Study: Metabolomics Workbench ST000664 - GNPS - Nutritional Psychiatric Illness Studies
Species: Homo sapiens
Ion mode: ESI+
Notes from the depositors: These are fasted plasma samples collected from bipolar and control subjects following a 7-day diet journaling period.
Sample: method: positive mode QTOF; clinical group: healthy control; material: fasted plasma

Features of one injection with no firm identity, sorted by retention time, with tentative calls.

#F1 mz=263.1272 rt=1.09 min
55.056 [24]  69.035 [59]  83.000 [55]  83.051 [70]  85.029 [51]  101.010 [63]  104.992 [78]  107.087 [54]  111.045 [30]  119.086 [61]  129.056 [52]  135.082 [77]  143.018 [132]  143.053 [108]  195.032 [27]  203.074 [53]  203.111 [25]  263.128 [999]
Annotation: Best ion formula, uncertain: C15H19O4+. A better scan would help confirm this.

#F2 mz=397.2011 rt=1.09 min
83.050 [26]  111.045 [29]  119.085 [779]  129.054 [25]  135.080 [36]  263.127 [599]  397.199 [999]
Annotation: Composition C24H29O5+; not identified further.
Assigned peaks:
  m/z 119.085 C9H11+
  m/z 135.080 C9H11O+
  m/z 263.127 C15H19O4+
  m/z 397.199 C24H29O5+ (precursor)
Ranked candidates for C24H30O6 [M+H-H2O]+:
  Dimethyldibenzylidene sorbitol, Cc1ccc(C2OC3COC(c4ccc(C)c(C)c4)OC3C(C(O)CO)O2)cc1C (0.21)
  Cc1ccc(C)c(C2OC3COC(c4cc(C)ccc4C)OC3C(C(O)CO)O2)c1 (0.04)
  other (0.75)

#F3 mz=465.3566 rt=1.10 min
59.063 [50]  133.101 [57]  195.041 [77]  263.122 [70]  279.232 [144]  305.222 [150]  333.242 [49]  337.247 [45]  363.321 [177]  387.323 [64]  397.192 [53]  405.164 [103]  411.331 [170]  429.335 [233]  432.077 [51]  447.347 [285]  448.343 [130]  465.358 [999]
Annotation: Best ion formula, uncertain: C28H49O5+.

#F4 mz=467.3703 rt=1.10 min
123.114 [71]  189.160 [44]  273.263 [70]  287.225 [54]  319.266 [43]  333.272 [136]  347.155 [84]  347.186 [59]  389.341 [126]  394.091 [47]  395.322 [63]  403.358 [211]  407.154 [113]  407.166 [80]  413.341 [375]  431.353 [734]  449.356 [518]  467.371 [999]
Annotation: Best ion formula, uncertain: C28H51O5+. A better scan would help confirm this.
Assigned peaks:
  m/z 389.341 C26H45O2+ (loss of C2H6O3)
  m/z 403.358 C27H47O2+ (loss of CH2O2 + H2O)
  m/z 413.341 C28H45O2+ (loss of 3 H2O)
  m/z 431.353 C28H47O3+ (loss of 2 H2O)
  m/z 467.371 C28H51O5+ (precursor)

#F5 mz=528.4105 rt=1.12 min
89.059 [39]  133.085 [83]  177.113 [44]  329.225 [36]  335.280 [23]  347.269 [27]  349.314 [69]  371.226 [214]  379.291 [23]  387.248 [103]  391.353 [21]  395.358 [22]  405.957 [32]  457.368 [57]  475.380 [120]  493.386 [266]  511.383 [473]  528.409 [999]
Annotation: [M+NH4]+ of C26H54O9; a weak lead is CCCCCCCCCCOCCOCCOCCOCCOCCOCCOCCOCCO or something close to it.
Assigned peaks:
  m/z 89.059 C4H9O2+
  m/z 133.085 C6H13O3+
  m/z 177.113 C8H17O4+
  m/z 335.280 C18H39O5+
  m/z 371.226 C16H35O9+
  m/z 511.383 C26H55O9+ (loss of NH3)
  m/z 528.409 C26H58NO9+ (precursor)
Ranked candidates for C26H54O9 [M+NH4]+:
  CCCCCCCCCCOCCOCCOCCOCCOCCOCCOCCOCCO (0.56)
  CC(C)CCCCCCCOCCOCCOCCOCCOCCOCCOCCOCCO (0.03)
  other (0.41)

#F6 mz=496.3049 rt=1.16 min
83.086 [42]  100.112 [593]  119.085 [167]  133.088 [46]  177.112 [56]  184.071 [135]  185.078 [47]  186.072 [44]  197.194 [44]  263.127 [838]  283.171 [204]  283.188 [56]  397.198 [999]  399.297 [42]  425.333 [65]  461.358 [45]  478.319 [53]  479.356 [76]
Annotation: Small ions: 119.085 C9H11+, 100.112 C6H14N+.

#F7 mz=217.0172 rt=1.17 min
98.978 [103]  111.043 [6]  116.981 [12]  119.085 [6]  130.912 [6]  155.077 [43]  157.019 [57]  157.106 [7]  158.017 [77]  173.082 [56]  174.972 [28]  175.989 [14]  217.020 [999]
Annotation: Probably not a sample metabolite as such: iron adduct ion, FeC10H11NO+.

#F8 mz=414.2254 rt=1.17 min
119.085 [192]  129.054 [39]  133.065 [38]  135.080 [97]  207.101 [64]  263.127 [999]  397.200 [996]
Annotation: C24H32NO5+; most likely C24H28O5 as [M+NH4]+. No structure assigned.
Assigned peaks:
  m/z 119.085 C9H11+
  m/z 135.080 C9H11O+
  m/z 207.101 C12H15O3+
  m/z 263.127 C15H19O4+
  m/z 397.200 C24H29O5+ (loss of NH3)

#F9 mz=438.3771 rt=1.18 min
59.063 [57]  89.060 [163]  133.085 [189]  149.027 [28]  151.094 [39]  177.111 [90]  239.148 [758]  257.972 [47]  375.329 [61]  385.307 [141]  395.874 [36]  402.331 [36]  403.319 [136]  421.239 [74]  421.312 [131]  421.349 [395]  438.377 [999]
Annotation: Composition C23H52NO6+; not identified further. A better scan would help confirm this.

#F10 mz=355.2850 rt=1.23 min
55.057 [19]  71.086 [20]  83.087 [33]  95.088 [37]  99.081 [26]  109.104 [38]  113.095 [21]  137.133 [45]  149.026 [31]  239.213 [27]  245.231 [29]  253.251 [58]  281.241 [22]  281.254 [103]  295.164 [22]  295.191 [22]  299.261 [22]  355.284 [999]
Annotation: Best ion formula, uncertain: C21H39O4+.

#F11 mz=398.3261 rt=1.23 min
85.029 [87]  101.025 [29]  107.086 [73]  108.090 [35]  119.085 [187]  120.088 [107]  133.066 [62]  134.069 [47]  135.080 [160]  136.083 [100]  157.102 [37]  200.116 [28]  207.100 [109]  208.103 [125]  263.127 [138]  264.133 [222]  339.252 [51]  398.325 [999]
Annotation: Best ion formula, uncertain: C23H44NO4+.

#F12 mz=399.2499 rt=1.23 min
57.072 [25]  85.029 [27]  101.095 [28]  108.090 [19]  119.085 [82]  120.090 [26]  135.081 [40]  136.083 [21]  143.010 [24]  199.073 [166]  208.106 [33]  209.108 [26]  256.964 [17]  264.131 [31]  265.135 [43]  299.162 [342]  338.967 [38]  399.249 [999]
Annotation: Tentatively Tri(butoxyethyl)phosphate, CCCCOCCOP(=O)(OCCOCCCC)OCCOCCCC (C18H39O7P, [M+H]+).
Assigned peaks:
  m/z 85.029 C4H5O2+
  m/z 101.095 C6H13O+
  m/z 119.085 C9H11+
  m/z 135.081 C9H11O+
  m/z 143.010 C2H8O5P+
  m/z 199.073 C6H16O5P+
  m/z 299.162 C12H28O6P+
  m/z 399.249 C18H40O7P+ (precursor)
Ranked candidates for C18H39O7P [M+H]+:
  Tri(butoxyethyl)phosphate, CCCCOCCOP(=O)(OCCOCCCC)OCCOCCCC (0.65)
  tris[1-(2-methylpropoxy)ethyl] phosphate, CC(C)COC(C)OP(=O)(OC(C)OCC(C)C)OC(C)OCC(C)C (0.09)
  other (0.26)

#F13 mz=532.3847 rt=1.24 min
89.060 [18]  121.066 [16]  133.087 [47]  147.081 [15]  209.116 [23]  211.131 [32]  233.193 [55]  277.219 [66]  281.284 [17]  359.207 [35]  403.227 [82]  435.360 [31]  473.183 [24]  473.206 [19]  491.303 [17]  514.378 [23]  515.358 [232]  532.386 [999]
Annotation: Composition C28H54NO8+; not identified further. A better scan would help confirm this.

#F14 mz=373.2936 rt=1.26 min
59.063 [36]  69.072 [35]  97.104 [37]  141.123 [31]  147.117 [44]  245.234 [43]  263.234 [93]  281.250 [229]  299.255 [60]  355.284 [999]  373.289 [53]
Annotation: A weak lead: MG 18:1;O, C21H40O5, [M+H]+. A better scan would help confirm this.
Assigned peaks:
  m/z 147.117 C11H15+
  m/z 355.284 C21H39O4+ (loss of H2O)

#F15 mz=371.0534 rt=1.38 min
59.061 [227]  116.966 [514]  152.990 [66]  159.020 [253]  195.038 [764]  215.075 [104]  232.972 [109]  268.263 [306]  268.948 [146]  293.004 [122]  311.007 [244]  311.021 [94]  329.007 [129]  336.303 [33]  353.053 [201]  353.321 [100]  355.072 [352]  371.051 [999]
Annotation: Reads as metal adduct ion. A better scan would help confirm this.

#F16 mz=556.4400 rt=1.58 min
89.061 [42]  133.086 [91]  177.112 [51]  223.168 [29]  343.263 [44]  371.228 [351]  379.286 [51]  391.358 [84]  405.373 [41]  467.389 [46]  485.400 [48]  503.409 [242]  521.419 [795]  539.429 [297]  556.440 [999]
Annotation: Composition C28H62NO9+; not identified further.

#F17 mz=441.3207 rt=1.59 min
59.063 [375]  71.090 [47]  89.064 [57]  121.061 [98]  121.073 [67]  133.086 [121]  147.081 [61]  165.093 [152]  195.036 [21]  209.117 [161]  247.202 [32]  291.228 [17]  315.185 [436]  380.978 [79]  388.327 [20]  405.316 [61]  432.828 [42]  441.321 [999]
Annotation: Best ion formula, uncertain: C25H45O6+. A better scan would help confirm this.

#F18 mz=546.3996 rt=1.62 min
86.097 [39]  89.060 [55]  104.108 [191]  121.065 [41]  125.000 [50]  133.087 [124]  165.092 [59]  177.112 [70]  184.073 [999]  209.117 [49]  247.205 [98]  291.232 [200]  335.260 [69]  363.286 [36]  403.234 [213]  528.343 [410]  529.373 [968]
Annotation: Mass differences fit NH3 to 529.373. Small ions: 165.092 C10H13O2+, 133.087 C6H13O3+, 104.108 C5H14NO+, 89.060 C4H9O2+. Commonly read as 104.108 (choline), though other structures fit.

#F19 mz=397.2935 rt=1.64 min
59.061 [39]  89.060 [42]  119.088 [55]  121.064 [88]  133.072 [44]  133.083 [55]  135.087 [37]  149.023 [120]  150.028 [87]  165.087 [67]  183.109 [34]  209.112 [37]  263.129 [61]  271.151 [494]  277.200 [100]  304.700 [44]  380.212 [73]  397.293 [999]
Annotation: Best ion formula, uncertain: C23H41O5+. This ion alone may not settle the call.

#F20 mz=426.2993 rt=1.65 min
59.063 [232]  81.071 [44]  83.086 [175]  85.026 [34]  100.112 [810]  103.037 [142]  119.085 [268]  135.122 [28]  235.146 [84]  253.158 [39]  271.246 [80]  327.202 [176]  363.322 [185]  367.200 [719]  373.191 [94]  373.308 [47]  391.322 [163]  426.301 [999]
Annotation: Small ions: 119.085 C9H11+, 100.112 C6H14N+, 83.086 C6H11+.

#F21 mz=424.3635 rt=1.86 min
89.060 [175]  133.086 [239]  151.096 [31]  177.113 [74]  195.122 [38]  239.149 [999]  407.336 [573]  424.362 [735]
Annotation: [M+NH4]+ of C22H46O6; probably Laureth-5, CCCCCCCCCCCCOCCOCCOCCOCCOCCO or a near isomer. Class: Organooxygen compounds.
Assigned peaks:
  m/z 239.149 C10H23O6+
  m/z 407.336 C22H47O6+ (loss of NH3)
  m/z 424.362 C22H50NO6+ (precursor)
Ranked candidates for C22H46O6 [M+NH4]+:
  Laureth-5, CCCCCCCCCCCCOCCOCCOCCOCCOCCO (0.78)
  CCCCCCCCCCC(C)OCCOCCOCCOCCOCCO (0.04)
  other (0.18)

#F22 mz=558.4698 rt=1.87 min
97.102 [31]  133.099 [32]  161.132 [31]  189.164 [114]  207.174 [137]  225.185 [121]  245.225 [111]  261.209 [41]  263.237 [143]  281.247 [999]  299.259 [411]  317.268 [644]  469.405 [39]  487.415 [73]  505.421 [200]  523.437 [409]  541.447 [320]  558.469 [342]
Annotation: Best ion formula, uncertain: C32H64NO6+.
Assigned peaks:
  m/z 189.164 C14H21+
  m/z 207.174 C14H23O+
  m/z 225.185 C14H25O2+
  m/z 263.237 C18H31O+
  m/z 281.247 C18H33O2+
  m/z 299.259 C18H35O3+
  m/z 317.268 C18H37O4+
  m/z 487.415 C32H55O3+ (loss of H9NO3)
  m/z 523.437 C32H59O5+ (loss of H2O + NH3)
  m/z 541.447 C32H61O6+ (loss of NH3)
  m/z 558.469 C32H64NO6+ (precursor)

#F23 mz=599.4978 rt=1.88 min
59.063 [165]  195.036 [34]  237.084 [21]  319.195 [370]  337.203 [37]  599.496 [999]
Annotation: Best ion formula, uncertain: C34H67N2O6+. This ion alone may not settle the call.

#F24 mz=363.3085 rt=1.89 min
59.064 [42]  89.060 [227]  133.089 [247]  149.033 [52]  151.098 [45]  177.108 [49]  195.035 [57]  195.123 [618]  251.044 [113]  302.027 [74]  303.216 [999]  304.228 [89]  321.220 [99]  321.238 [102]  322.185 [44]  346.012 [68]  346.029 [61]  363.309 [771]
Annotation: Best ion formula, uncertain: C20H43O5+. A better scan would help confirm this.

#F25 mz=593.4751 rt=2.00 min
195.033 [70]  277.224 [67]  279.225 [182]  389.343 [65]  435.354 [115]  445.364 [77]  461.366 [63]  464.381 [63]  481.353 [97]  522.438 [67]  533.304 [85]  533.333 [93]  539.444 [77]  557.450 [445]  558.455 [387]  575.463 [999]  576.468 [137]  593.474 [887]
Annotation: Composition C36H65O6+; not identified further. A better scan would help confirm this.
